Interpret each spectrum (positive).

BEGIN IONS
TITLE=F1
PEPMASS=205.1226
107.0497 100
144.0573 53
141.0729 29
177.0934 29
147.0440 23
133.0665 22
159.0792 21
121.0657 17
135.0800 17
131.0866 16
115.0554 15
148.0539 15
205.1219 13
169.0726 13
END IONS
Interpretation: Ion formula probably C13H17O2+. (p = 0.88). tR 314 s.
Peak formulas, by exact mass: 107.0497 C7H7O+ | 121.0657 C8H9O+ | 131.0866 C10H11+ | 135.0800 C9H11O+ | 144.0573 C10H8O+• | 147.0440 C9H7O2+ | 205.1219 precursor

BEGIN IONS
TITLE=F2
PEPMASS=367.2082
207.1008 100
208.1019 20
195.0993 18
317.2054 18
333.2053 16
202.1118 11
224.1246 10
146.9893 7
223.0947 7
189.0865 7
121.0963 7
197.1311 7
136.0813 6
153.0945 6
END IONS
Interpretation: Ion formula C18H32NaO6+; adduct and structure open. A better scan would help confirm this. tR 314 s.

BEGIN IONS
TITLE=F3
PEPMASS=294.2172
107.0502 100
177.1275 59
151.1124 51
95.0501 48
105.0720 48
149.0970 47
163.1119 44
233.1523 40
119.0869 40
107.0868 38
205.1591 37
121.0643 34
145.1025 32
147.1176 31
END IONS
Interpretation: Fragments with one fitting formula: 151.1124 C10H15O+, 149.0970 C10H13O+, 147.1176 C11H15+, 95.0501 C6H7O+. tR 316 s.

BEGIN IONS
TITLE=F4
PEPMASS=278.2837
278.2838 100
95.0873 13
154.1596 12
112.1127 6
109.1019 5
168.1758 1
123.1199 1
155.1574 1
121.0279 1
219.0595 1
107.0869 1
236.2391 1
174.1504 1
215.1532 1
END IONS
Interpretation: C19H36N+; most likely C19H35N as [M+H]+. No structure assigned. (p = 0.81). tR 326 s.
Peak formulas, by exact mass: 109.1019 C8H13+ | 112.1127 C7H14N+ | 154.1596 C10H20N+ | 168.1758 C11H22N+ | 278.2838 precursor

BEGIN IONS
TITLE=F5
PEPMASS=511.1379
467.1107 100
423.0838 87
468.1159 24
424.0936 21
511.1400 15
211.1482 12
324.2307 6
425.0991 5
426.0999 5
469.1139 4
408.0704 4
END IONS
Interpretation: Ion formula C30H23O8+; adduct and structure open. Another ion of the same compound would help confirm this. tR 329 s.

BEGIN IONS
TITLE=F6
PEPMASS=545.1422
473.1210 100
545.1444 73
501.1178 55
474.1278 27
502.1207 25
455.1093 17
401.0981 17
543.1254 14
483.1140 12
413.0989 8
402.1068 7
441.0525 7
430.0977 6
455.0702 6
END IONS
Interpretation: Ion formula probably C30H25O10+. (p = 0.51). tR 333 s.
Peak formulas, by exact mass: 473.1210 C27H21O8+ | 501.1178 C28H21O9+ | 545.1444 precursor

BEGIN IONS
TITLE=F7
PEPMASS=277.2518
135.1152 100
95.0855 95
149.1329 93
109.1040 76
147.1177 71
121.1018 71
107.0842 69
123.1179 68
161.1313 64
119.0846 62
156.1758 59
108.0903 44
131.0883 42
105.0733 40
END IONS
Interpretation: Ion formula probably C19H33O+. Some main peaks are unassigned, so the spectrum may be mixed. tR 345 s.

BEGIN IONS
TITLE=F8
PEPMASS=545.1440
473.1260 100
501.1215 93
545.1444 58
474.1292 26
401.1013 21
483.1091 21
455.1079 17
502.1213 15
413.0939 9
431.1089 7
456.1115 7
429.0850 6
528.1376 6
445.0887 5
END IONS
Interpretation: Ion formula probably C30H25O10+. tR 384 s.

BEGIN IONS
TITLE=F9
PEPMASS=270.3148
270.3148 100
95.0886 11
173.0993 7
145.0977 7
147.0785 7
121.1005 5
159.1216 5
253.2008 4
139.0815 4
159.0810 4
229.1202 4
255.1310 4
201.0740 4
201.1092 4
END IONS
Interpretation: Ion formula probably C18H40N+. tR 404 s.

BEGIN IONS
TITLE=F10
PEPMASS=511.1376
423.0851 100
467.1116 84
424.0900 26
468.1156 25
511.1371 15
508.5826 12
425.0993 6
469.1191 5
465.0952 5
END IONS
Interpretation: Ion formula probably C30H23O8+. Another ion of the same compound would help confirm this. (p = 0.53). tR 412 s.
Peak formulas, by exact mass: 423.0851 C26H15O6+ | 465.0952 C28H17O7+ | 467.1116 C28H19O7+ | 511.1371 precursor

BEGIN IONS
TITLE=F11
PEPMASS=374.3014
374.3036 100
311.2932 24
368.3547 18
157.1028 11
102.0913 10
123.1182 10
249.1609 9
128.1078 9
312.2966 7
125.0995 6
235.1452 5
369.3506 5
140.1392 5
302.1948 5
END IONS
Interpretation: Ion formula probably C22H41NNaO2+. Another ion of the same compound would help confirm this. tR 426 s.

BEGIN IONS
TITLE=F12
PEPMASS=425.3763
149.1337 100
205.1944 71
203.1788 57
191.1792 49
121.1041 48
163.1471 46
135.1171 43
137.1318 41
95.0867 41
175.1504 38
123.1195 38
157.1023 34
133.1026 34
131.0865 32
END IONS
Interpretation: Ion formula C30H49O+; adduct and structure open. tR 456 s.

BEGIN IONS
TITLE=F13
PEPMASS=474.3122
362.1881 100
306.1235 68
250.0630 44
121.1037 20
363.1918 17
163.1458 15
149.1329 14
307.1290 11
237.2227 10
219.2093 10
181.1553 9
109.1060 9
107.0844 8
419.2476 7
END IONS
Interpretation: Ion formula probably C28H45NO3P+. Likely class: Benzene and substituted derivatives. A better scan would help confirm this. (p = 0.71). tR 472 s.
Structure candidates for C28H44NO3P [M+H]+, most likely first: CC(C)(C)c1ccc(OP(N)(=O)Oc2ccc(C(C)(C)C)cc2C(C)(C)C)c(C(C)(C)C)c1 (in silico) (11%) | something else (89%)
Peak formulas, by exact mass: 149.1329 C11H17+ | 250.0630 C12H13NO3P+ | 362.1881 C20H29NO3P+

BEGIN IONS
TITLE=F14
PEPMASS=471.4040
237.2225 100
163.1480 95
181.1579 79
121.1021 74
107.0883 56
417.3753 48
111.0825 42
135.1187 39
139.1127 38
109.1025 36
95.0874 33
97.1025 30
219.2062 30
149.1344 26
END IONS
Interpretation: Tentatively 14-(14-hydroxytetradecanoyloxy)tetradecanoic acid, O=C(O)CCCCCCCCCCCCCOC(=O)CCCCCCCCCCCCCO or a related isomer (C28H54O5, [M+H]+). (p = 0.50). tR 472 s.
Peak formulas, by exact mass: 121.1021 C9H13+ | 139.1127 C9H15O+ | 163.1480 C12H19+ | 181.1579 C12H21O+ | 237.2225 C16H29O+ | 417.3753 C28H49O2+

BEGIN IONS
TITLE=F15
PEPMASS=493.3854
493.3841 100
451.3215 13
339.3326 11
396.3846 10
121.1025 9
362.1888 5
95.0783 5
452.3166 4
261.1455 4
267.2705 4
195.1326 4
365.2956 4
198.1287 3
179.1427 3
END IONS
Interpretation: Not annotated. tR 472 s.

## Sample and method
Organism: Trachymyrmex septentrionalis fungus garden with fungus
MS platform: maXis
Sample: extract: dichloromethane-methanol 2:1; strain: JKS1884; material: fungus garden; method: C18 reverse phase, ESI positive, maXis Q-TOF
Data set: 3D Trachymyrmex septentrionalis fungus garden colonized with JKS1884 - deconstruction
